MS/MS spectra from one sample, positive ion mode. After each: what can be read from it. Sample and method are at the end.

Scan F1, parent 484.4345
57.0701   6 C4H9+, 59.0493   6 C3H7O+, 62.0602   7 C2H8NO+, 69.0699   3, 73.0283   22 C3H5O2+, 81.0698   4, 84.0807   3, 85.0646   6 C5H9O+, 102.0912   16 C5H12NO+, 103.0752   3, 111.0803   6 C7H11O+, 123.1165   7 C9H15+, 129.0907   6 C7H13O2+, 139.0387   7 C7H7O3+, 140.0420   3, 203.1431   3, 210.1123   3, 234.1851   3, 283.2625   28 C18H35O2+, 284.2661   3, 300.2889   5 C18H38NO2+, 313.1016   3, 336.0521   5, 340.3201   61 C21H42NO2+, 341.3230   7, 357.0859   3, 367.0747   3, 368.0782   7, 422.3054   6, 440.3148   3, 443.1581   100, 444.1617   20, 452.1403   3, 453.1413   4, 461.1680   3, 484.4350   73 C29H58NO4+ precursor
Annotation: Ion formula probably C29H58NO4+. A better scan would help confirm this. Elutes at 7.4 min.

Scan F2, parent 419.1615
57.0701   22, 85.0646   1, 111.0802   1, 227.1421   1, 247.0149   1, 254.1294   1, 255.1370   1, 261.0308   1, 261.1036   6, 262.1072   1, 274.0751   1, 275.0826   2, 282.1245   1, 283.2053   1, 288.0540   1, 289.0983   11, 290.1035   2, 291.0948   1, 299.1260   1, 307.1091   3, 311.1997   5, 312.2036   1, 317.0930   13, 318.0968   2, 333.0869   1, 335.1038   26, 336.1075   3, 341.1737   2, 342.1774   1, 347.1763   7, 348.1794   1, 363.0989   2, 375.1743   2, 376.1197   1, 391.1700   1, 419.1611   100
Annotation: Fragments with one fitting formula: 85.0646 C5H9O+, 57.0701 C4H9+. Formula candidates: C22H28O6P+, score 0.09. Elutes at 7.4 min.

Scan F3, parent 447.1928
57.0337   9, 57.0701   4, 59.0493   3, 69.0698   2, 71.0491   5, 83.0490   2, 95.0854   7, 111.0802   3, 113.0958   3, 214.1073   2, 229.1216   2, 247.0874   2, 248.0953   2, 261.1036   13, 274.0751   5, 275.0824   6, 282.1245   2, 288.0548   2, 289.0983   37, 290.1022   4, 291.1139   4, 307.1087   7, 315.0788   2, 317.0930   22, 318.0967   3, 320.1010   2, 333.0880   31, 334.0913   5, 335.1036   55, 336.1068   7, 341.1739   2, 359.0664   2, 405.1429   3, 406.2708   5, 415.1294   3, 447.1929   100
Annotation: Fragments with one fitting formula: 113.0958 C7H13O+, 111.0802 C7H11O+, 95.0854 C7H11+, 71.0491 C4H7O+, 59.0493 C3H7O+, 57.0701 C4H9+, 57.0337 C3H5O+. Formula candidates: C24H32O6P+, score 0.10. Elutes at 7.4 min.

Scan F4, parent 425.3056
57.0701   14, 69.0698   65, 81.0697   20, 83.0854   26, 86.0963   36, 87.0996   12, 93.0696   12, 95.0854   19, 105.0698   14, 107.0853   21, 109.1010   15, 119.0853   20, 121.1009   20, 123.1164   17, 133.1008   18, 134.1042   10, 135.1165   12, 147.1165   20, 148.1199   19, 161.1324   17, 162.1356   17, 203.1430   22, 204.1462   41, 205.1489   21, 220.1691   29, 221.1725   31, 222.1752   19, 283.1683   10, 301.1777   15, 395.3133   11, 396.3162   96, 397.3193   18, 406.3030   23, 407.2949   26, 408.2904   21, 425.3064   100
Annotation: Losses from the precursor: H2O to 407.2949. Fragments with one fitting formula: 161.1324 C12H17+, 147.1165 C11H15+, 135.1165 C10H15+, 133.1008 C10H13+, 123.1164 C9H15+, 121.1009 C9H13+, 119.0853 C9H11+, 109.1010 C8H13+, 107.0853 C8H11+, 105.0698 C8H9+, 95.0854 C7H11+, 93.0696 C7H9+, 86.0963 C5H12N+, 83.0854 C6H11+, 81.0697 C6H9+, 69.0698 C5H9+, 57.0701 C4H9+. Commonly read as 86.0963 (leucine or isoleucine immonium), though other structures fit. Elutes at 7.4 min.

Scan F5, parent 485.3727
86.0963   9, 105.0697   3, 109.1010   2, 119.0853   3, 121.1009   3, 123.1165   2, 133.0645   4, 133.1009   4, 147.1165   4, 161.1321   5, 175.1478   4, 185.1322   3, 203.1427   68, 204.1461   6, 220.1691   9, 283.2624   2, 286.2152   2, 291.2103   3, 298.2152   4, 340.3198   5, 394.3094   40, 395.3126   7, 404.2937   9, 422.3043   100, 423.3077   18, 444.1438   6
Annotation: Losses from the precursor: C3H9NO2 to 394.3094. Formula candidates: C30H49N2O3+, score 0.53. If right, neutral C30H48N2O3, [M+H]+. If C30H49N2O3+: assigned ions: 422.3043 C28H40NO2+, 404.2937 C28H38NO+, 394.3094 C27H40NO+, 340.3198 C21H42NO2+, 298.2152 C20H28NO+, 220.1691 C14H22NO+, 203.1427 C14H19O+, 175.1478 C13H19+, 161.1321 C12H17+, 133.0645 C9H9O+, 86.0963 C5H12N+. Elutes at 7.4 min.

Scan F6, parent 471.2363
55.0181   10 C3H3O+, 55.0545   4 C4H7+, 57.0701   2, 69.0335   4, 69.0698   2, 83.0490   4 C5H7O+, 83.0854   3, 95.0853   3, 111.0802   37 C7H11O+, 203.1426   4 C14H19O+, 215.0698   2, 220.1692   5, 241.0490   3, 243.0648   7 C14H11O4+, 286.0828   2, 301.1427   2, 313.1065   5 C18H17O5+, 314.1141   6, 315.1219   100 C18H19O5+, 316.1251   11, 325.1425   3, 327.1582   3, 343.1531   2, 353.1374   17 C21H21O5+, 354.1409   2, 371.1465   4, 371.1854   10 C22H27O5+, 373.1635   3, 394.3101   2, 415.1743   24 C23H27O7+, 416.1771   3, 422.3045   6, 471.2388   16 C27H35O7+ precursor
Annotation: Ion formula probably C27H35O7+. Elutes at 7.4 min.

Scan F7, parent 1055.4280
195.0624   42 C8H12NaO4+, 281.0988   90 C12H18NaO6+, 282.1024   6, 367.1352   61 C16H24NaO8+, 368.1384   5, 453.1718   40 C20H30NaO10+, 454.1749   4, 539.2089   27, 540.2125   4, 625.2444   20 C28H42NaO14+, 626.2471   3, 711.2802   13 C32H48NaO16+, 712.2833   3, 797.3172   8 C36H54NaO18+, 798.3194   2, 883.3535   6 C40H60NaO20+, 969.3891   4 C44H66NaO22+, 1055.4282   100 C48H72NaO24+ precursor
Annotation: Likely formula C48H72O24 ([M+Na]+, ion C48H72NaO24+). Likely class: Carboxylic acids and derivatives. Elutes at 7.4 min.
Candidates for C48H72O24 [M+Na]+, with the chance of each: CC1CC(=O)OC(C)CC(=O)OC(C)CC(=O)OC(C)CC(=O)OC(C)CC(=O)OC(C)CC(=O)OC(C)CC(=O)OC(C)CC(=O)OC(C)CC(=O)OC(C)CC(=O)OC(C)CC(=O)OC(C)CC(=O)O1 (in silico): 19%; none of these: 81%

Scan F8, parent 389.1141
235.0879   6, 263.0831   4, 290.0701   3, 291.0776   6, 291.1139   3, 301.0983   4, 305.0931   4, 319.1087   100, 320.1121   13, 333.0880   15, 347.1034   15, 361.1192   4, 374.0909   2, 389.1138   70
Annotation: Reads as metal adduct ion. Elutes at 7.4 min.

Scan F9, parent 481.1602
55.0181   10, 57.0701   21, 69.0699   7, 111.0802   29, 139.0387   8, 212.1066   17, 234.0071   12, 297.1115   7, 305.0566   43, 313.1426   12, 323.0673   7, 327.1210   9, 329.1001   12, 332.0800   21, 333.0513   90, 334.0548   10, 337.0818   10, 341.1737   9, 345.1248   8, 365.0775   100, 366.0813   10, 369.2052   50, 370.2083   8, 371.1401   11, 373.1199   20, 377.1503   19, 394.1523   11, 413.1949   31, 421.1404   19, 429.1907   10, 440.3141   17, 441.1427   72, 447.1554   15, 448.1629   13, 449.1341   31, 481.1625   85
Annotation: Losses from the precursor: CH4O to 449.1341, C2H4O2 to 421.1404. Fragments with one fitting formula: 139.0387 C7H7O3+, 111.0802 C7H11O+, 69.0699 C5H9+, 57.0701 C4H9+, 55.0181 C3H3O+. Elutes at 7.4 min.

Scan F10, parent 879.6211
86.0962   7 C5H12N+, 105.0697   2, 119.0853   3, 121.1009   4, 123.1165   2, 133.0645   2, 133.1008   3, 147.1164   8 C11H15+, 161.1320   5 C12H17+, 166.0858   3, 175.1477   3, 185.1320   2, 203.1425   28 C14H19O+, 204.1461   2, 220.1690   14 C14H22NO+, 291.2101   3, 298.2158   3, 302.2105   2, 394.3092   29 C27H40NO+, 395.3125   5, 404.2936   8 C28H38NO+, 422.3041   100 C28H40NO2+, 423.3073   18, 440.3144   12 C28H42NO3+, 441.3180   2, 462.2964   5
Annotation: Ion formula probably C56H83N2O6+. This ion alone may not settle the call. Elutes at 7.4 min.

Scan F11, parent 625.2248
55.0181   8 C3H3O+, 69.0699   23 C5H9+, 81.0697   18 C6H9+, 83.0127   8 C4H3O2+, 111.0803   21 C7H11O+, 139.0751   35 C8H11O2+, 209.1532   100 C13H21O2+, 242.1533   13, 243.1568   15, 267.0643   11 C16H11O4+, 295.0593   11 C17H11O5+, 311.0537   8 C17H11O6+, 313.0702   9 C17H13O6+, 335.1272   11 C21H19O4+, 349.1064   17 C21H17O5+, 356.0579   10, 357.0668   8, 363.1217   32 C22H19O5+, 367.1163   16 C21H19O6+, 381.1338   15 C22H21O6+, 391.1159   23 C23H19O6+, 409.1273   27 C23H21O7+, 423.1389   8, 425.1207   10 C23H21O8+, 449.1970   9 C27H29O6+, 451.1366   8 C25H23O8+, 457.1192   10, 459.1787   18 C28H27O6+, 463.1792   10, 477.1883   18 C28H29O7+, 487.1741   17 C29H27O7+, 505.1846   26 C29H29O8+, 523.1954   8 C29H31O9+, 524.3986   10, 547.1929   9 C31H31O9+, 565.2059   12 C31H33O10+
Annotation: Likely formula C33H36O12 ([M+H]+, ion C33H37O12+). Elutes at 7.4 min.

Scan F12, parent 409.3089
55.0545   9 C4H7+, 57.0701   13 C4H9+, 69.0699   49 C5H9+, 81.0697   15 C6H9+, 83.0853   19 C6H11+, 93.0698   7 C7H9+, 95.0854   17 C7H11+, 99.0439   14 C5H7O2+, 107.0853   15 C8H11+, 109.1011   9 C8H13+, 111.0802   19 C7H11O+, 119.0853   10 C9H11+, 121.1010   11 C9H13+, 123.1166   14 C9H15+, 135.1167   7 C10H15+, 145.1010   8 C11H13+, 147.1165   7 C11H15+, 154.0495   10, 157.1008   8 C12H13+, 173.0959   18 C12H13O+, 175.1116   8 C12H15O+, 183.1165   8 C14H15+, 187.1115   16 C13H15O+, 191.1060   10 C12H15O2+, 209.1322   7 C16H17+, 211.1152   7, 220.1691   28, 227.1427   11 C16H19O+, 249.1633   8 C19H21+, 265.1580   7 C19H21O+, 267.1739   22 C19H23O+, 269.1887   8 C19H25O+, 285.1839   7 C19H25O2+, 391.2989   39 C28H39O+, 392.3012   7, 409.3094   100 C28H41O2+ precursor
Annotation: Ion formula probably C28H41O2+. A better scan would help confirm this. Elutes at 7.5 min.
Candidates for C28H40O2 [M+H]+, with the chance of each: CC(COc1ccccc1)C1CCC2C3CC=C4CC(O)CCC4(C)C3CCC12C: 14%; none of these: 86%

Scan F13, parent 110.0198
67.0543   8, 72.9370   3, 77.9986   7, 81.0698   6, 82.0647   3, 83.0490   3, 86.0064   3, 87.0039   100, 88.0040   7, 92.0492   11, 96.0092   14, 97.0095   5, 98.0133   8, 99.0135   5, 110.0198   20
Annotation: Reads as magnesium adduct ion (MgC2H4N3O+). A better scan would help confirm this. Elutes at 7.5 min.

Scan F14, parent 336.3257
55.0545   27 C4H7+, 57.0701   25 C4H9+, 67.0542   53 C5H7+, 69.0698   66 C5H9+, 71.0855   17 C5H11+, 79.0541   11 C6H7+, 81.0698   100 C6H9+, 83.0854   65 C6H11+, 93.0698   21 C7H9+, 95.0854   96 C7H11+, 97.0646   12 C6H9O+, 97.1010   51 C7H13+, 100.0755   15 C5H10NO+, 105.0697   13 C8H9+, 107.0854   22 C8H11+, 109.1010   62 C8H13+, 111.0803   12 C7H11O+, 111.1167   19 C8H15+, 114.0913   14 C6H12NO+, 119.0854   16 C9H11+, 121.1010   28 C9H13+, 123.1166   35 C9H15+, 128.1067   11 C7H14NO+, 133.1010   25 C10H13+, 135.1166   26 C10H15+, 137.1323   14 C10H17+, 147.1165   20 C11H15+, 149.1322   15 C11H17+, 161.1322   17 C12H17+, 175.1479   11 C13H19+, 301.2883   43 C22H37+, 307.0491   18, 307.0944   87, 308.0982   15, 319.2989   69 C22H39O+, 336.3251   43 C22H42NO+ precursor
Annotation: Tentatively the lipid FA 22:2 amide (C22H41NO, [M+H]+). Elutes at 7.5 min.

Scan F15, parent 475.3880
75.0440   2, 86.0962   3, 137.1322   3, 189.1635   2, 203.1426   2, 218.1535   6 C14H20NO+, 220.1692   100 C14H22NO+, 221.1724   8, 234.1847   3, 285.2208   4 C20H29O+, 333.0888   2, 354.3150   4 C25H40N+, 355.1534   2, 355.2978   8 C25H39O+, 356.2974   3, 380.2941   5 C26H38NO+, 383.1833   2, 398.3044   96 C26H40NO2+, 399.3077   17, 443.2057   4
Annotation: Ion formula probably C29H51N2O3+. Elutes at 7.5 min.

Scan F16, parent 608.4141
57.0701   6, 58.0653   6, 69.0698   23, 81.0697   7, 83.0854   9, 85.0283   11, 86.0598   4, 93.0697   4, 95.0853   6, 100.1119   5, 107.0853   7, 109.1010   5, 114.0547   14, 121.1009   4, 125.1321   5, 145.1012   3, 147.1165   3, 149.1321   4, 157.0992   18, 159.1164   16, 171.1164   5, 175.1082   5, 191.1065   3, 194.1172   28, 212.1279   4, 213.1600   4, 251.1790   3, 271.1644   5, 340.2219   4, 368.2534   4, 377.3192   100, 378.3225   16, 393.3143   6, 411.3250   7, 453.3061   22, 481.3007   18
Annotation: Composition C34H58NO8+; not identified further. Elutes at 7.5 min.

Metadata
Source: Alternaria
Mass spectrometer: Q Exactive
Preparation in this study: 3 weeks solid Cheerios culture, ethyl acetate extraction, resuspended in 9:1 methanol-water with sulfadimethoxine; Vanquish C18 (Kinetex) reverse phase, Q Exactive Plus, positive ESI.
Sample metadata: method: C18 reverse phase, positive ESI, Q Exactive; time: 3 weeks; extract: ethyl acetate; material: fungal culture extract
Title: Chemical and Genetic Fungal Diversity
Tags: LCMS, ALTERNARIA
